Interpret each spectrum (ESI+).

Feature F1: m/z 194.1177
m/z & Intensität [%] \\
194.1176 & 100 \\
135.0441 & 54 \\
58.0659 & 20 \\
Tentatively (4-carboxyphenyl)methyl-trimethylazanium, C[N+](C)(C)Cc1ccc(C(=O)O)cc1 (C11H16NO2, [M]+). Observed at 1.7 min.
Assigned peaks: 194.1176 = C11H16NO2+ precursor; 135.0441 = C8H7O2+ (loss of C3H9N); 58.0659 = C3H8N+ (loss of C8H8O2)
Chance of each structure for C11H16NO2 [M]+: (4-carboxyphenyl)methyl-trimethylazanium, C[N+](C)(C)Cc1ccc(C(=O)O)cc1, p=58%; (3-carboxyphenyl)methyl-trimethylazanium, C[N+](C)(C)Cc1cccc(C(=O)O)c1, p=6%; none of these, p=36%

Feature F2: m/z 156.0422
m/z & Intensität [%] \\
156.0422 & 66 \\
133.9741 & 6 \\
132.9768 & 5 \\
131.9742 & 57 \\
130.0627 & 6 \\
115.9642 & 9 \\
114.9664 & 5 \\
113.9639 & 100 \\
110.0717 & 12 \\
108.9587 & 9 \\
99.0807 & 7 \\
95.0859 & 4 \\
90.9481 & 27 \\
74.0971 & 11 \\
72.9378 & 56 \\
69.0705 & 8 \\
No confident formula. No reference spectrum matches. Observed at 1.4 min.

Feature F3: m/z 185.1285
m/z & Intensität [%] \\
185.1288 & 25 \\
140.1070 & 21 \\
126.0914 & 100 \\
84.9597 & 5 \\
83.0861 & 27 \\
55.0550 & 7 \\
Likely formula C9H16N2O2 ([M+H]+, ion C9H17N2O2+). Observed at 1.6 min.
Assigned peaks: 185.1288 = C9H17N2O2+ precursor; 140.1070 = C8H14NO+ (loss of CH3NO); 126.0914 = C7H12NO+ (loss of C2H5NO); 83.0861 = C6H11+ (loss of C3H6N2O2); 55.0550 = C4H7+ (loss of C5H10N2O2)

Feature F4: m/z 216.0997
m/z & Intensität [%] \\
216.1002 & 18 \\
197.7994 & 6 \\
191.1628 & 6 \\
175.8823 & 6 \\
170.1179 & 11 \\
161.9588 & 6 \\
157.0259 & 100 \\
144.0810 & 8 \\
Ion formula C11H15NNaO2+; adduct and structure open. A better scan would help confirm this. Observed at 1.6 min.
Assigned peaks: 216.1002 = C11H15NNaO2+ precursor; 157.0259 = C8H6NaO2+ (loss of C3H9N); 144.0810 = C10H10N+ (loss of CH5NaO2)

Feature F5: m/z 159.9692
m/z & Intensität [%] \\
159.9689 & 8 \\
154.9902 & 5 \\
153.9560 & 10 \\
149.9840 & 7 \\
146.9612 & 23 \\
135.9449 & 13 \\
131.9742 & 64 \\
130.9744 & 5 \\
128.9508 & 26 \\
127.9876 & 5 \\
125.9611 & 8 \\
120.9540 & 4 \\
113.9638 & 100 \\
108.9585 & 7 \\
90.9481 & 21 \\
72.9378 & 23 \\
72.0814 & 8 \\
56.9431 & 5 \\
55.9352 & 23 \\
Likely inorganic or metal-containing ion. Observed at 1.8 min.

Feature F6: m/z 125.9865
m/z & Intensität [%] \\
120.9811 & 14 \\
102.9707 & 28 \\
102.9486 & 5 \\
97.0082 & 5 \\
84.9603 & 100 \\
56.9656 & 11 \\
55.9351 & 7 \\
Reads as calcium adduct ion (CaC3H4NO2+). Observed at 1.2 min.

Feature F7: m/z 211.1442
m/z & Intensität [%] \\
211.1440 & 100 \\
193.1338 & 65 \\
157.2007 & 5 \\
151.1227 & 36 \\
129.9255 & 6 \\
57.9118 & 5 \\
Likely formula C11H18N2O2 ([M+H]+, ion C11H19N2O2+). Observed at 1.0 min.
Assigned peaks: 211.1440 = C11H19N2O2+ precursor; 193.1338 = C11H17N2O+ (loss of H2O); 151.1227 = C9H15N2+ (loss of C2H4O2)

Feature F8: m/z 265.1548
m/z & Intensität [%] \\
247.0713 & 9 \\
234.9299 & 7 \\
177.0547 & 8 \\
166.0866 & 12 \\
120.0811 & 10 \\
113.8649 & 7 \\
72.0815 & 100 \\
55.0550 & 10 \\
Likely Valylphenylalanine, CC(C)C(N)C(=O)NC(Cc1ccccc1)C(=O)O or a close isomer (C14H20N2O3, [M+H]+). Likely class: Carboxylic acids and derivatives. Observed at 1.8 min.
Assigned peaks: 177.0547 = C10H9O3+ (loss of C4H12N2); 166.0866 = C9H12NO2+ (loss of C5H9NO); 120.0811 = C8H10N+ (loss of C6H11NO3); 72.0815 = C4H10N+ (loss of C10H11NO3); 55.0550 = C4H7+
Chance of each structure for C14H20N2O3 [M+H]+: Valylphenylalanine, CC(C)C(N)C(=O)NC(Cc1ccccc1)C(=O)O, p=38%; none of these, p=62%

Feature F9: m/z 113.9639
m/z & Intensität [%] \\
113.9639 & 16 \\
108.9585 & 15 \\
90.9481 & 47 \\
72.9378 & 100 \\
Reads as iron adduct ion (FeC2H4NO+). Observed at 1.9 min.

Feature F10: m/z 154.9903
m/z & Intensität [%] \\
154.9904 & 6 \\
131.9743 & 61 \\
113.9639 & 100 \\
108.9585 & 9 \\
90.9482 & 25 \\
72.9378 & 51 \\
Likely inorganic or metal-containing ion. Observed at 1.3 min.

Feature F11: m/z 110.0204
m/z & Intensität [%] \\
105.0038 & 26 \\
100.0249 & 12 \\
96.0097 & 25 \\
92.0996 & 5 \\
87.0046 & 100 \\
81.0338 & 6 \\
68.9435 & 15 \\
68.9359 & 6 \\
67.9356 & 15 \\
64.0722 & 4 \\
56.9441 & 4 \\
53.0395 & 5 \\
Reads as magnesium adduct ion (MgC2H4N3O+). Observed at 1.4 min.

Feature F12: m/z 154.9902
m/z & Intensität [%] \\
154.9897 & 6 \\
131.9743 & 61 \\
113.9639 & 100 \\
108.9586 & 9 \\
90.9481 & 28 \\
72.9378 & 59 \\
Likely inorganic or metal-containing ion. Observed at 1.8 min.

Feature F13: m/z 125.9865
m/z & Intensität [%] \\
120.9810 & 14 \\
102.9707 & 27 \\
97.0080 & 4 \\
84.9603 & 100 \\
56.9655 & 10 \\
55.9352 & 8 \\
Reads as calcium adduct ion (CaC3H4NO2+). Observed at 1.7 min.

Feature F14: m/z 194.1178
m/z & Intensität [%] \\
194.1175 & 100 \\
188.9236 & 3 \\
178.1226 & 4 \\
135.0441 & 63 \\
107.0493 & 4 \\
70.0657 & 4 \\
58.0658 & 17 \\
Tentatively (4-carboxyphenyl)methyl-trimethylazanium, C[N+](C)(C)Cc1ccc(C(=O)O)cc1 (C11H16NO2, [M]+). Observed at 1.1 min.
Assigned peaks: 194.1175 = C11H16NO2+ precursor; 135.0441 = C8H7O2+ (loss of C3H9N); 107.0493 = C7H7O+ (loss of C4H9NO); 70.0657 = C4H8N+ (loss of C7H8O2); 58.0658 = C3H8N+ (loss of C8H8O2)
Chance of each structure for C11H16NO2 [M]+: (4-carboxyphenyl)methyl-trimethylazanium, C[N+](C)(C)Cc1ccc(C(=O)O)cc1, p=57%; (3-carboxyphenyl)methyl-trimethylazanium, C[N+](C)(C)Cc1cccc(C(=O)O)c1, p=6%; none of these, p=37%

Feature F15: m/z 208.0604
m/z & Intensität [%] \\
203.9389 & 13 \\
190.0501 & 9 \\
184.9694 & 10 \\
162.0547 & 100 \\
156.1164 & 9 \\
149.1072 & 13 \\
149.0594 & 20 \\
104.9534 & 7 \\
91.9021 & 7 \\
Likely formula C10H9NO4 ([M+H]+, ion C10H10NO4+). A better scan would help confirm this. Observed at 1.9 min.
Assigned peaks: 190.0501 = C10H8NO3+ (loss of H2O); 162.0547 = C9H8NO2+ (loss of CH2O2); 149.0594 = C9H9O2+ (loss of CHNO2)

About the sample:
Sample origin: Rattus norvegicus
Instrument: Q Exactive
Method: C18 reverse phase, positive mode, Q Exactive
Sleep: ad libitum
Extract: methanol-water methanol-water (1:1)
Strain: Sprague Dawley
Material: feces
Latitude and longitude as deposited: 42.06 N, 87.67 W
Time: time point 3
Treatment: prebiotic diet (GOS and polydextrose)
Study: ONR Primary - Stool and Plasma
Keywords: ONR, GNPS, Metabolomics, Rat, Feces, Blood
